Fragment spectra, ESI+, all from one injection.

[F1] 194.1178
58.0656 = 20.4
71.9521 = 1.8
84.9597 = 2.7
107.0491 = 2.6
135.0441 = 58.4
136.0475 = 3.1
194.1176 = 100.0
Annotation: [M]+ of C11H16NO2; best candidate, uncertain: (4-carboxyphenyl)methyl-trimethylazanium, C[N+](C)(C)Cc1ccc(C(=O)O)cc1. (p = 0.58). RT = 4.6 min.
Possible structures for C11H16NO2 [M]+ (probability): (4-carboxyphenyl)methyl-trimethylazanium, C[N+](C)(C)Cc1ccc(C(=O)O)cc1 (0.58) | (3-carboxyphenyl)methyl-trimethylazanium, C[N+](C)(C)Cc1cccc(C(=O)O)c1 (0.06) | other (0.36)
Peaks: 194.1176 C11H16NO2+ precursor | 135.0441 C8H7O2+ loss of C3H9N | 107.0491 C7H7O+ loss of C4H9NO | 58.0656 C3H8N+ loss of C8H8O2

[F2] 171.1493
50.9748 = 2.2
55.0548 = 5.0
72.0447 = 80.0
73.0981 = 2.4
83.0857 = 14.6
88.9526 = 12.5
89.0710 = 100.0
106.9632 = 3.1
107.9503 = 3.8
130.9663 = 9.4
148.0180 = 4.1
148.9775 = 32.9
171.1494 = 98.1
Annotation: C9H19N2O+; most likely C9H18N2O as [M+H]+. No structure assigned. (p = 0.89). RT = 4.6 min.
Possible structures for C9H18N2O [M+H]+ (probability): 3-Cyclohexyl-1,1-dimethylurea, CN(C)C(=O)NC1CCCCC1 (0.14) | other (0.86)
Peaks: 171.1494 C9H19N2O+ precursor | 89.0710 C3H9N2O+ loss of C6H10 | 83.0857 C6H11+ loss of C3H8N2O | 72.0447 C3H6NO+ loss of C6H13N | 55.0548 C4H7+ loss of C5H12N2O

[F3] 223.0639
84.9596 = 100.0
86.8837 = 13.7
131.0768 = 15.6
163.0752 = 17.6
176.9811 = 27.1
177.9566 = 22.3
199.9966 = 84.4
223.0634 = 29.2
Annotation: Reads as inorganic or metal-containing ion. This scan alone may not settle the call. (p = 0.78). RT = 4.7 min

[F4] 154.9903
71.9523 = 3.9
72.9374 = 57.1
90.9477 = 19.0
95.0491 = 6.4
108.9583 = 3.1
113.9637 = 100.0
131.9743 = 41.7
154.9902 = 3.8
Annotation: Reads as inorganic or metal-containing ion. (p = 0.80). RT = 4.7 min

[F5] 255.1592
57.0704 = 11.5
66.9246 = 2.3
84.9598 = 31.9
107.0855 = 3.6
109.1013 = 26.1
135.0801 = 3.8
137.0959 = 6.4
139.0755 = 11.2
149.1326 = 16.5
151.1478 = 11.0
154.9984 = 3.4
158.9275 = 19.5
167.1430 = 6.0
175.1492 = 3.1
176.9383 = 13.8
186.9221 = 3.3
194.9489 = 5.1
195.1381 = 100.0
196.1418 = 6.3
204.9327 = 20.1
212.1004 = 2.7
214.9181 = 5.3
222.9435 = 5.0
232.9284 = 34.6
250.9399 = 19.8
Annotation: C14H23O4+; most likely C14H22O4 as [M+H]+. No structure assigned. (p = 0.89). RT = 4.7 min.
Peaks: 195.1381 C12H19O2+ loss of C2H4O2 | 167.1430 C11H19O+ loss of C3H4O3 | 151.1478 C11H19+ loss of C3H4O4 | 149.1326 C11H17+ loss of C3H6O4 | 139.0755 C8H11O2+ loss of C6H12O2 | 137.0959 C9H13O+ loss of C5H10O3 | 109.1013 C8H13+ loss of C6H10O4 | 57.0704 C4H9+ loss of C10H14O4

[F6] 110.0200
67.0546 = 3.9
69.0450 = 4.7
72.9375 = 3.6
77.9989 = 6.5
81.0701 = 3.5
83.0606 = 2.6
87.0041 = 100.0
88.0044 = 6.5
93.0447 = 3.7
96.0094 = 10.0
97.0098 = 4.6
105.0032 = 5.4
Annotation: Likely magnesium adduct ion: MgC2H4N3O+. This scan alone may not settle the call. (p = 0.89). RT = 4.8 min

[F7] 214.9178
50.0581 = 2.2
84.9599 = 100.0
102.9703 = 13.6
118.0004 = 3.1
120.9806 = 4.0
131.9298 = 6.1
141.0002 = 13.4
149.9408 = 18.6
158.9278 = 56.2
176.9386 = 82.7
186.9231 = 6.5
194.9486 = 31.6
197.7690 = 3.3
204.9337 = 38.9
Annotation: Reads as inorganic or metal-containing ion. (p = 0.80). RT = 4.9 min

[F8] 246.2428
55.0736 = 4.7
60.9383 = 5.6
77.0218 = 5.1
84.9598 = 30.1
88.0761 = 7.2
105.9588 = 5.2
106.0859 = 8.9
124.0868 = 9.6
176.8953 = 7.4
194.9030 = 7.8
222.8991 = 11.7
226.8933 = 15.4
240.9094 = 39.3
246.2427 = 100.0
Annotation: Tentative composition C14H32NO2+. RT = 4.9 min

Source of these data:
Acquired on: Q Exactive
Study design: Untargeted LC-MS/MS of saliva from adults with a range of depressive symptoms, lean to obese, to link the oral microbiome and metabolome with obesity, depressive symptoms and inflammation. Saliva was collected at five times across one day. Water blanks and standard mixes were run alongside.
Run type: blank
Study: SEED - Saliva Dataset
